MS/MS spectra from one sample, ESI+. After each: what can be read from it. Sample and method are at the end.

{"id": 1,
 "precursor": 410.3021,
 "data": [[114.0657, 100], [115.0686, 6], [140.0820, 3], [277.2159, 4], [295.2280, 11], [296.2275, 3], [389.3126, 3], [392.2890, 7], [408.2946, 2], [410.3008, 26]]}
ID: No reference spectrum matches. Ranked ion formulas (unconfirmed): C22H40N3O4+, score 0.70. Top candidate: [M+H]+ of C22H39N3O4. Assuming C22H40N3O4+: fragments: 392.2890 C22H38N3O3+, 114.0657 C4H8N3O+. Retention time: 5.5 min.

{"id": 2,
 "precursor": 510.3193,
 "data": [[86.0966, 3], [104.1066, 20, "C5H14NO+"], [124.9996, 5, "C2H6O4P+"], [184.0731, 100, "C5H15NO4P+"], [185.0768, 9], [258.1081, 4], [309.2412, 3], [474.2986, 3], [492.3065, 21, "C24H47NO7P+"], [493.3118, 8]]}
ID: A weak lead: LPC 16:1;O, C24H48NO8P, [M+H]+. Retention time: 5.5 min.

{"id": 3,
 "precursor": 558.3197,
 "data": [[86.0964, 4], [104.1065, 20, "C5H14NO+"], [124.9997, 5, "C2H6O4P+"], [184.0730, 100, "C5H15NO4P+"], [185.0764, 7], [258.1102, 3], [522.2969, 3], [540.3104, 24], [541.3130, 8], [542.3165, 2]]}
ID: Likely formula C28H48NO8P ([M+H]+, ion C28H49NO8P+). Retention time: 5.6 min.

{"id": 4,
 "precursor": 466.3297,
 "data": [[86.0957, 10, "C5H12N+"], [104.1060, 45, "C5H14NO+"], [124.9976, 9], [166.0609, 5], [184.0724, 100, "C5H15NO4P+"], [185.0766, 5], [285.2411, 4, "C17H33O3+"], [294.2814, 8], [450.3014, 4], [466.3289, 29, "C23H49NO6P+ (precursor)"]]}
ID: A weak lead: LPC O-15:1, C23H48NO6P, [M+H]+. Retention time: 6.6 min.

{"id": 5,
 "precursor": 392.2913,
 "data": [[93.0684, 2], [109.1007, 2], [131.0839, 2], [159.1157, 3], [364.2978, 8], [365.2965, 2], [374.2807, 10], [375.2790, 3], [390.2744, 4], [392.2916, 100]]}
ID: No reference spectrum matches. Ranked ion formulas (unconfirmed): C20H43NO4P+, score 0.28. Losses from the precursor: H2O to 374.2807. Small ions: 159.1157 C12H15+, 109.1007 C8H13+. Retention time: 5.6 min.

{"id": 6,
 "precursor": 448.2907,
 "data": [[133.0638, 6, "C9H9O+"], [137.0448, 4], [152.0556, 100, "C5H6N5O+"], [153.0387, 5], [153.0568, 5], [404.2929, 12], [430.2788, 17, "C23H36N5O3+"], [431.2834, 4], [446.3178, 5], [448.2888, 21, "C23H38N5O4+ (precursor)"]]}
ID: Likely formula C23H37N5O4 ([M+H]+, ion C23H38N5O4+). Retention time: 5.8 min.
Candidates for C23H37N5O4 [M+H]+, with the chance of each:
- 0.18 O=C(O)CCCCCCCCCCCCCCCCC(=O)Nc1nc2[nH]cnc2c(=O)[nH]1 (in silico)
- 0.82 not listed

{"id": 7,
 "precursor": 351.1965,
 "data": [[93.0699, 19, "C7H9+"], [105.0707, 17], [119.0856, 14, "C9H11+"], [133.0995, 16], [135.1166, 15, "C10H15+"], [147.1156, 13, "C11H15+"], [241.0837, 22], [259.2020, 22, "C16H28NaO+"], [303.2313, 14], [351.1954, 100, "C18H32NaO3S+ (precursor)"]]}
ID: Ion formula probably C18H32NaO3S+. This ion alone may not settle the call. Retention time: 6.3 min.

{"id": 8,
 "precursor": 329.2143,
 "data": [[81.0700, 38, "C6H9+"], [93.0691, 41, "C7H9+"], [95.0851, 38, "C7H11+"], [111.0258, 41, "C6H7S+"], [121.1013, 40, "C9H13+"], [167.0886, 100, "C10H15S+"], [181.1050, 39, "C11H17S+"], [277.2153, 37, "C18H29O2+"], [293.1919, 51, "C18H29OS+"], [311.2040, 44, "C18H31O2S+"]]}
ID: Ion formula probably C18H33O3S+. Retention time: 6.4 min.

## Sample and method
Source given for the study: food metagenome
Mass spectrometer: maXis
Extract: ethanol-water (19:1)
Method: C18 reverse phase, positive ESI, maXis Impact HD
Project: GFOP - Food - Plate1-26;28
